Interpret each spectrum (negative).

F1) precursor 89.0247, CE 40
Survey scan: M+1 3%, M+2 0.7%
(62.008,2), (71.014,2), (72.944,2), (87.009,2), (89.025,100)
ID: Ion C3H5O3-, likely [M-H]- of C3H6O3; structure open. RT = 17.8 min

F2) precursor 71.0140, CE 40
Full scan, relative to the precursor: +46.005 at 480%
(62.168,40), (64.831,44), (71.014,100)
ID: Composition C3H3O2-; not identified further. Possibly formed in the source. RT = 17.8 min

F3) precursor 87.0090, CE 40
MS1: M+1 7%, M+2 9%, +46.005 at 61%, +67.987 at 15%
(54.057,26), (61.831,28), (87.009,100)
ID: Composition C3H3O3-; not identified further. A better scan would help confirm this. RT = 17.8 min

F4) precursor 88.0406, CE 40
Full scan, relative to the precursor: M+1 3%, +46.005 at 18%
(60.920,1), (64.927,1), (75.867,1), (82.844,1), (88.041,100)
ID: Composition C3H6NO2-; not identified further. Possibly formed in the source. RT = 17.9 min

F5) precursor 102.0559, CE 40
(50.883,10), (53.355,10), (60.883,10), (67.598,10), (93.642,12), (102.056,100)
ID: Composition C4H8NO2-; not identified further. A better scan would help confirm this. The spectrum may be mixed. RT = 18.0 min

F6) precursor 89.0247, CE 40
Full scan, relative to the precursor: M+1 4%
(59.014,2) (C2H3O2- loss of CH2O), (85.013,2), (89.025,100) (precursor)
ID: Ion C3H5O3-, likely [M-H]- of C3H6O3; structure open. A better scan would help confirm this. RT = 18.0 min.
Possible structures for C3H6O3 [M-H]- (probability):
- Glyceraldehyde, O=CC(O)CO 0.21
- Lactic acid, CC(O)C(=O)O 0.04
- 1,1-dihydroxypropan-2-one, CC(=O)C(O)O 0.03
- none of these 0.72

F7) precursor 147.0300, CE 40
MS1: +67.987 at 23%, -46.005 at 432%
(57.034,30) (C3H5O- loss of C2H2O4), (59.014,68) (C2H3O2- loss of C3H4O3), (61.988,100), (68.971,33), (69.938,30), (85.030,42) (C4H5O2- loss of CH2O3), (87.009,44) (C3H3O3- loss of C2H4O2), (97.068,29), (98.076,34), (101.024,43) (C4H5O3- loss of CH2O2), (147.030,53) (precursor)
ID: Composition C5H7O5-; not identified further. RT = 18.0 min

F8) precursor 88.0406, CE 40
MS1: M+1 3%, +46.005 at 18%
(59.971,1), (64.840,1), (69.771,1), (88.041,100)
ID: Composition C3H6NO2-; not identified further. A better scan would help confirm this. RT = 18.1 min

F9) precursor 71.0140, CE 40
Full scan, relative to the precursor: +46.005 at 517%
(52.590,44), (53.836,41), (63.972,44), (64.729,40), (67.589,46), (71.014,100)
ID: Composition C3H3O2-; not identified further. Another ion of the same compound would help confirm this. Some main peaks are unassigned, so the spectrum may be mixed. RT = 18.1 min

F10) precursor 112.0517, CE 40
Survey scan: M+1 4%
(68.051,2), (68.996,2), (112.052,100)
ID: Ion C4H6N3O-, likely [M-H]- of C4H7N3O; structure open. RT = 18.1 min

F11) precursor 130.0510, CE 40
(58.029,16) (C2H4NO- loss of C3H4O2), (88.036,16), (88.041,100) (C3H6NO2- loss of C2H2O), (102.037,15), (112.041,19) (C5H6NO2- loss of H2O), (130.051,69) (precursor)
ID: Ion C5H8NO3-, likely [M-H]- of C5H9NO3; structure open. The spectrum may be mixed. RT = 18.1 min.
Possible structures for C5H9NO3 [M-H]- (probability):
- N-Acetyl-beta-alanine, CC(=O)NCCC(=O)O 0.37
- glutaramic acid, NC(=O)CCCC(=O)O 0.07
- O=C(O)CC[N+]1([O-])CC1 (in silico) 0.03
- none of these 0.53

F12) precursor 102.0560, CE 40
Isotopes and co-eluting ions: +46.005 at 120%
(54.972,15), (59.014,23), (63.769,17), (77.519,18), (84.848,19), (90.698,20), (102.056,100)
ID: Composition C4H8NO2-; not identified further. A better scan would help confirm this. RT = 18.2 min

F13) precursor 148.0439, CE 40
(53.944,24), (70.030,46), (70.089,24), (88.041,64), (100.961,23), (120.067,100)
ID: Composition C5H10NO2S-; not identified further. Some main peaks are unassigned, so the spectrum may be mixed. The spectrum may be mixed. RT = 18.2 min

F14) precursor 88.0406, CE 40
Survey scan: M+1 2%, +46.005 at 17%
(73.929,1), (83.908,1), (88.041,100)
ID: Composition C3H6NO2-; not identified further. Possibly formed in the source. RT = 18.3 min

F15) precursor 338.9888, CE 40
(59.014,7) (C2H3O2-), (71.049,5) (C4H7O-), (78.959,40) (O3P-), (93.872,4), (96.969,100) (H2O4P-), (102.141,4), (107.012,5), (158.926,9), (176.935,6), (241.012,17) (C6H10O8P- loss of H3PO4)
ID: Best ion formula, uncertain: C6H13O12P2-. The call may need more than this one scan. RT = 18.3 min.
Possible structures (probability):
- 1,6-di-O-phosphono-fructose, O=C(COP(=O)(O)O)C(O)C(O)C(O)COP(=O)(O)O as [M-H]- 0.27
- Dihydroxyacetone phosphate, O=C(CO)COP(=O)(O)O as [2M-H]- 0.14
- Fosfructose, O=P(O)(O)OCC1OC(O)(COP(=O)(O)O)C(O)C1O as [M-H]- 0.10
- none of these 0.49

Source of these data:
Organism: Homo sapiens
Mass spectrometer: Thermo Q Exactive Plus Orbitrap
Preparation in this study: CD163 magnetic bead isolation of myeloid cells, dried, reconstituted in 50% acetonitrile; HILIC XBridge Amide column, Q Exactive Plus, positive/negative polarity switching, m/z 70-850.
Clinical group: glioblastoma
Material: tumor-infiltrating myeloid cells
Sample metadata: chromatography: HILIC; Water''s Xbridge amide (100 x 3mm, 3.5 um); treatment: Tumor
Dataset: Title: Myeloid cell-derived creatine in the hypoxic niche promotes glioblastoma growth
